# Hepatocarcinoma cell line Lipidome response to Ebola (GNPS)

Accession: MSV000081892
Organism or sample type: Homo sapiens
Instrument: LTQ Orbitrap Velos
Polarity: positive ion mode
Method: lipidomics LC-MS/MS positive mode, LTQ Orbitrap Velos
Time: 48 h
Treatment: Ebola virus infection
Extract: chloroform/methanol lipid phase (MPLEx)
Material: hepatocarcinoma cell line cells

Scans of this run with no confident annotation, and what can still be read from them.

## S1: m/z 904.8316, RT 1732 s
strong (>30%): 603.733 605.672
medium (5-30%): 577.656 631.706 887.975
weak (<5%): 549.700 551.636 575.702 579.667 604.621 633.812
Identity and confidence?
Best ion formula, uncertain: C57H110NO6+.

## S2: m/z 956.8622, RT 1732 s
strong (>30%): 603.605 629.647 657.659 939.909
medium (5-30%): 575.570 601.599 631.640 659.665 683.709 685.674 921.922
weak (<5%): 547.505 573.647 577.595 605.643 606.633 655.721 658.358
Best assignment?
Best ion formula, uncertain: C61H114NO6+.

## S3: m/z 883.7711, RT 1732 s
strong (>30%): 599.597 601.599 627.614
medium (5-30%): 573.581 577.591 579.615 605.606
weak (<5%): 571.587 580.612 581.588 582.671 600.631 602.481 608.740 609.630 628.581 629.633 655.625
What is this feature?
The ion is C55H104NaO6+. A better scan would help confirm this.

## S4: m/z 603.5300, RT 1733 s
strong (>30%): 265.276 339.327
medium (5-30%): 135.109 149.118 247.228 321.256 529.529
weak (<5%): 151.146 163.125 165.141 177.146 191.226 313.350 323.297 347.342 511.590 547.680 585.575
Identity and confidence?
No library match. Tentative formulas, best first: C34H71N2O6+, score 0.28. Precursor loses C2H2O3 to 529.529. Low-mass fragments fit 149.118 C7H17O3+.

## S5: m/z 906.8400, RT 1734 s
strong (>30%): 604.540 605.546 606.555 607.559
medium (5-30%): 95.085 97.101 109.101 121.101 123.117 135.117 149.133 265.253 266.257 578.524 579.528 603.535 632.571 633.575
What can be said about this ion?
Best ion formula, uncertain: C57H110NO6+. What was isolated is the M+2 isotope of that ion.

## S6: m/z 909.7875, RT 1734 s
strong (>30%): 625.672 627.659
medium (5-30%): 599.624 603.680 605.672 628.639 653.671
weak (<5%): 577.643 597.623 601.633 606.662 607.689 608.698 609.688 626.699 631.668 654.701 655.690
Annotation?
The ion is C57H106NaO6+. A better scan would help confirm this.

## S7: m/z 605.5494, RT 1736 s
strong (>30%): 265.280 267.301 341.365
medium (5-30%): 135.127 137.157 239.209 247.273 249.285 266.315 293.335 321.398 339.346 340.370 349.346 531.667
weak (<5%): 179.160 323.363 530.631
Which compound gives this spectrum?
Best ion formula, uncertain: C39H73O4+. A better scan would help confirm this.

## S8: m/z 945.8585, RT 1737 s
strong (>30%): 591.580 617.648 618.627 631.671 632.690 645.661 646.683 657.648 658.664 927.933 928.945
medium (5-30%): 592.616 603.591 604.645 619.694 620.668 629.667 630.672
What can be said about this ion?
Best ion formula, uncertain: C59H113N2O6+. Another ion of the same compound would help confirm this.

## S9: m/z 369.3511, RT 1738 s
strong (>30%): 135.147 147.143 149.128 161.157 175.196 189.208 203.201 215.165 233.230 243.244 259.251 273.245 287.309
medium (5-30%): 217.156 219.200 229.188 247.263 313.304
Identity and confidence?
Best ion formula, uncertain: C27H45+. A better scan would help confirm this. Some main peaks are unassigned, so the spectrum may be mixed.

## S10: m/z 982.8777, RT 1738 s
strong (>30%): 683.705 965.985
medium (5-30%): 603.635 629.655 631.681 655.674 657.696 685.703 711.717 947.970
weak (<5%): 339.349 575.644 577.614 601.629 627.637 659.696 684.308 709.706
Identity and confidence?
Best ion formula, uncertain: C63H116NO6+.

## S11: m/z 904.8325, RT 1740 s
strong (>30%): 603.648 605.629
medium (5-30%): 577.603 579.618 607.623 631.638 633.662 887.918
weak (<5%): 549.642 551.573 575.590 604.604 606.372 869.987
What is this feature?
The ion is C57H110NO6+. A better scan would help confirm this.

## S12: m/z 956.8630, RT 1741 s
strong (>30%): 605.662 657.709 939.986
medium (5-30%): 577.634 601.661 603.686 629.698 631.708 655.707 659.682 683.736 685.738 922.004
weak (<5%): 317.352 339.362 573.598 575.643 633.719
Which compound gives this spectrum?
Best ion formula, uncertain: C61H114NO6+.

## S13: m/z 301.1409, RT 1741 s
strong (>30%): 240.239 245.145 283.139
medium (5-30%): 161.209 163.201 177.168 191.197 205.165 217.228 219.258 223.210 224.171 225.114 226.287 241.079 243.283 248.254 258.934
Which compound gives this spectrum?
The ion is C16H22NaO4+. Another ion of the same compound would help confirm this. Some main peaks are unassigned, so the spectrum may be mixed.

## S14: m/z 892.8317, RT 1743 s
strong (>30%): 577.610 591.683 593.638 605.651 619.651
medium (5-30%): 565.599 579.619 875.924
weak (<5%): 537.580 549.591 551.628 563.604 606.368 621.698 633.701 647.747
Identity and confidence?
Best ion formula, uncertain: C56H110NO6+.

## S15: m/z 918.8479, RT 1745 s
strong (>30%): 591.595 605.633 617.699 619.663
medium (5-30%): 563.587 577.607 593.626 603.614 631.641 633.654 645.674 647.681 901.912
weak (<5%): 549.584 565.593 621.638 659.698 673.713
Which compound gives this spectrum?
Best ion formula, uncertain: C58H112NO6+. Likely class: Glycerolipids.
Peak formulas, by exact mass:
- m/z 593.626 C40H81O2+
- m/z 617.699 C44H89+
- m/z 631.641 C43H83O2+
- m/z 633.654 C43H85O2+
